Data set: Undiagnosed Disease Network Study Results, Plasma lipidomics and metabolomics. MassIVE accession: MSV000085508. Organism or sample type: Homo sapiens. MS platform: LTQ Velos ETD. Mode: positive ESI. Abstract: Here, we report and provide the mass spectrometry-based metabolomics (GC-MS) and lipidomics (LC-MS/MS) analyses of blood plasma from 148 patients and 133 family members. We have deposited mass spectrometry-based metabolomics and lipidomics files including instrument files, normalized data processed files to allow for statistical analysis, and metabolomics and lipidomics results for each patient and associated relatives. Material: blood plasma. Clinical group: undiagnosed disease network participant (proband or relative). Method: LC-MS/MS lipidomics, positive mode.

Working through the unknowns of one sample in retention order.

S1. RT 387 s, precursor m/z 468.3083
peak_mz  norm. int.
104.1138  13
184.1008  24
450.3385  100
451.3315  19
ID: Composition C22H47NO7P+; not identified further. Some main peaks are unassigned, so the spectrum may be mixed.

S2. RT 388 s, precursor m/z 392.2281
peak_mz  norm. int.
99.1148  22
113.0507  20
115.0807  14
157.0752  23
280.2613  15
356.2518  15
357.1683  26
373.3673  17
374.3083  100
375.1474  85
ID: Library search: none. No confident formula. Losses from the precursor: HCl to 356.2518.

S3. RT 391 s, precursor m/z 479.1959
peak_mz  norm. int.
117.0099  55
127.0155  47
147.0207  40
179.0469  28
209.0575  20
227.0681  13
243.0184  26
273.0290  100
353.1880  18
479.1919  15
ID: Likely formula C21H36O8P2 ([M+H]+, ion C21H37O8P2+). Estimated probability 0.81.
Structure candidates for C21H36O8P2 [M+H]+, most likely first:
- COP(=O)(OC)OCC1(CO)COP(Oc2ccc(C(C)(C)C)cc2C(C)(C)C)OC1 (in silico) 0.13
- not listed 0.87
Annotated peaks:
- 479.1919 precursor
- 353.1880 C19H30O4P+
- 273.0290 C7H15O7P2+
- 243.0184 C6H13O6P2+
- 209.0575 C7H14O5P+
- 179.0469 C6H12O4P+
- 147.0207 C5H8O3P+
- 127.0155 C2H8O4P+

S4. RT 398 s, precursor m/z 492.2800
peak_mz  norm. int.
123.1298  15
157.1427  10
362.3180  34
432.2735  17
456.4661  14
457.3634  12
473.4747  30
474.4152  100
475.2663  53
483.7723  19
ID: Composition C23H42NO10+; not identified further. This scan alone may not settle the call.

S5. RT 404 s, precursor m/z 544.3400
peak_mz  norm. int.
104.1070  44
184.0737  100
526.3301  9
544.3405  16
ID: Probably LPC 20:4, C28H50NO7P, as [M+H]+. Estimated probability 0.89.
Annotated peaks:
- 544.3405 precursor
- 526.3301 C28H49NO6P+ loss of H2O
- 184.0737 C5H15NO4P+
- 104.1070 C5H14NO+

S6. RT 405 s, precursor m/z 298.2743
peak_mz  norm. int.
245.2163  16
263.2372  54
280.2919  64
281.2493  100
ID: Composition C18H36NO2+; not identified further.

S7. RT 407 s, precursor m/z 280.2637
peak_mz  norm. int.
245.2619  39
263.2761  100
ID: Composition C18H34NO+; not identified further. This scan alone may not settle the call. Some main peaks are unassigned, so the spectrum may be mixed.

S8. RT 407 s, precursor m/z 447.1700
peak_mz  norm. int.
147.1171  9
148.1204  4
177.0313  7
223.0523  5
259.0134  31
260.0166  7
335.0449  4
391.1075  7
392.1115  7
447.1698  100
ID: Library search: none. No confident formula. Losses from the precursor: C4H8 to 391.1075. Small ions: 147.1171 C11H15+.

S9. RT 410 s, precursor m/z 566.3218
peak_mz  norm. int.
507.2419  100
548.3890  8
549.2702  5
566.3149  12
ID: Tentative composition C28H50NNaO7P+. This ion alone may not settle the call. Some main peaks are unassigned, so the spectrum may be mixed.

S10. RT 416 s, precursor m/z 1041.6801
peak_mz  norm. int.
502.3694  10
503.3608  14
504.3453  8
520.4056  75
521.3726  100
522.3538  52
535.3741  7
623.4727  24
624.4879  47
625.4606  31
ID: Tentative composition C52H101N2O14P2+. What was isolated is the M+2 isotope of that ion.

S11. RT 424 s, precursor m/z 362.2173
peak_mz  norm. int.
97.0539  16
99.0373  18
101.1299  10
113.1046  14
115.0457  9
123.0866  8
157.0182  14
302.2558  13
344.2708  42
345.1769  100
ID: Composition C17H32NO7+; not identified further. This scan alone may not settle the call.

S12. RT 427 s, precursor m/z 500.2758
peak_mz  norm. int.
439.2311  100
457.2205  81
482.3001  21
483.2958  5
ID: Tentative composition C23H44NNaO7P+. This scan alone may not settle the call. Some main peaks are unassigned, so the spectrum may be mixed.

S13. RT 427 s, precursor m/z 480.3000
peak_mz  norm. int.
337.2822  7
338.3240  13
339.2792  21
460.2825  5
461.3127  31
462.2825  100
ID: Tentative composition C23H45NO7P+. What was isolated is the M+2 isotope of that ion.

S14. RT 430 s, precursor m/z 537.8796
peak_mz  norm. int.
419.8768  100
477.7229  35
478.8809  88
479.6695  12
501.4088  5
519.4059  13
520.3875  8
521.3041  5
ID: Reads as inorganic or metal-containing ion. This scan alone may not settle the call. Estimated probability 0.78.

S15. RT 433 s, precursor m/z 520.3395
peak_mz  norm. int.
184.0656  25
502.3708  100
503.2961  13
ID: Composition C26H51NO7P+; not identified further. This scan alone may not settle the call. Some main peaks are unassigned, so the spectrum may be mixed.

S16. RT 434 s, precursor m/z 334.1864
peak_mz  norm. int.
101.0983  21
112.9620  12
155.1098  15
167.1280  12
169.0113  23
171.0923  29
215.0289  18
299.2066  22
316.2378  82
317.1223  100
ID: Composition C15H28NO7+; not identified further. This scan alone may not settle the call.

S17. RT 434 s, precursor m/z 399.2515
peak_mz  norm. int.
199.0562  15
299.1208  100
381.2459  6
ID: Composition C18H40O7P+; not identified further. This scan alone may not settle the call. Some main peaks are unassigned, so the spectrum may be mixed.

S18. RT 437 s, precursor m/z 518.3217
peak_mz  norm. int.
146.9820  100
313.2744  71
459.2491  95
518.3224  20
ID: A weak lead: LPC 16:0, C24H50NO7P, [M+Na]+. Estimated probability 0.64.
Annotated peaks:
- 518.3224 precursor
- 459.2491 C21H41NaO7P+ loss of C3H9N
- 313.2744 C19H37O3+
- 146.9820 C2H5NaO4P+

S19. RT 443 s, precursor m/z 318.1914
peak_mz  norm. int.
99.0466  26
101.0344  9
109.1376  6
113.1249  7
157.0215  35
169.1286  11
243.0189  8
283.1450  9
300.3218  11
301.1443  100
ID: Composition C15H28NO6+; not identified further. This scan alone may not settle the call.

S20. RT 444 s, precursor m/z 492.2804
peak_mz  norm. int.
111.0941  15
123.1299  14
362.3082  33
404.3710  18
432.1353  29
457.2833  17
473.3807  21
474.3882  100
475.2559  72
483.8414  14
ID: Composition C23H42NO10+; not identified further. This scan alone may not settle the call.

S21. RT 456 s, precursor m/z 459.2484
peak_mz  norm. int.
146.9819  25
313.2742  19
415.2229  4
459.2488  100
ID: [M+Na]+ of C21H41O7P; a weak lead is C=COP(=O)(O)OCC(O)COC(=O)CCCCCCCCCCCCCCC or something close to it. Class: Glycerophospholipids. Estimated probability 0.51.
Structure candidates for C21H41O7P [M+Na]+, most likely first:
- C=COP(=O)(O)OCC(O)COC(=O)CCCCCCCCCCCCCCC 0.25
- CCCCCCCCCCCCCCCC(=O)OCC(O)COP1(=O)OCCO1 (in silico) 0.10
- not listed 0.65
Annotated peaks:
- 459.2488 precursor
- 313.2742 C19H37O3+
- 146.9819 C2H5NaO4P+

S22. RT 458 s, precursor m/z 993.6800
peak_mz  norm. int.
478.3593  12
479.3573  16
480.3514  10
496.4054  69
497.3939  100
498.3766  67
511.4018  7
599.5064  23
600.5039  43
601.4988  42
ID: Tentative composition C48H101N2O14P2+. What was isolated is the M+2 isotope of that ion. Estimated probability 0.80.

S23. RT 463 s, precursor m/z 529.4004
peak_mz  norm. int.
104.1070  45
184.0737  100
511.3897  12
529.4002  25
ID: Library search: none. No confident formula. Losses from the precursor: H2O to 511.3897. Small ions: 104.1070 C5H14NO+. Often a marker: 104.1070 (choline); isomers are possible.

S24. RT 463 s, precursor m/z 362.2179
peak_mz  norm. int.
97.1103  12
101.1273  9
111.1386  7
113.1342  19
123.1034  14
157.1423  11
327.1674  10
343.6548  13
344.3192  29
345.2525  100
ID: Tentative composition C17H32NO7+. This scan alone may not settle the call.

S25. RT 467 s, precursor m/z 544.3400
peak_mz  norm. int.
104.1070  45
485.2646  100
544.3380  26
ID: Probably LPC 20:4, C28H50NO7P, as [M+H]+. Estimated probability 0.87.
Annotated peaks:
- 544.3380 precursor
- 485.2646 C25H42O7P+ loss of C3H9N
- 104.1070 C5H14NO+

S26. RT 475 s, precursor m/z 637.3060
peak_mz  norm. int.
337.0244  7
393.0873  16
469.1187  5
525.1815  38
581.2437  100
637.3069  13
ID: Tentative composition C33H51O8P2+. This ion alone may not settle the call. Estimated probability 0.66.
Annotated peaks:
- 637.3069 precursor
- 581.2437 C29H43O8P2+ loss of C4H8
- 525.1815 C25H35O8P2+
- 469.1187 C21H27O8P2+
- 393.0873 C15H23O8P2+
- 337.0244 C11H15O8P2+

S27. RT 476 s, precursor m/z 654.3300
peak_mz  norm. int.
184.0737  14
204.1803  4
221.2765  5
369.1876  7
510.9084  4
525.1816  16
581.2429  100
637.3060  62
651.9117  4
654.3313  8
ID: Tentative composition C33H54NO8P2+. Estimated probability 0.58.
Structure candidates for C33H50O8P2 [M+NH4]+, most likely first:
- CC(C)(C)c1ccc(OP2(=O)OCC3(CO2)COP(=O)(Oc2ccc(C(C)(C)C)cc2C(C)(C)C)OC3)c(C(C)(C)C)c1 0.33
- not listed 0.67
Annotated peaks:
- 654.3313 precursor
- 637.3060 C33H51O8P2+ loss of NH3
- 581.2429 C29H43O8P2+ loss of C4H11N
- 525.1816 C25H35O8P2+
- 184.0737 C5H15NO4P+

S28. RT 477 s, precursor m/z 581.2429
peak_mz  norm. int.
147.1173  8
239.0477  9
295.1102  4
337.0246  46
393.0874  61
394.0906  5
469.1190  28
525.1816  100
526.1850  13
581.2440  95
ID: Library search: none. No confident formula. Losses from the precursor: C4H8 to 525.1816. Small ions: 147.1173 C11H15+.

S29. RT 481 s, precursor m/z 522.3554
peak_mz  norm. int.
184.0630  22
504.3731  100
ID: Composition C26H53NO7P+; not identified further. This scan alone may not settle the call. Some main peaks are unassigned, so the spectrum may be mixed.

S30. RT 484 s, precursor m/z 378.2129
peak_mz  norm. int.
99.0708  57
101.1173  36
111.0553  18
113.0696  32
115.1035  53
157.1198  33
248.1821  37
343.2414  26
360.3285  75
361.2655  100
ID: Tentative composition C17H32NO8+. This scan alone may not settle the call.
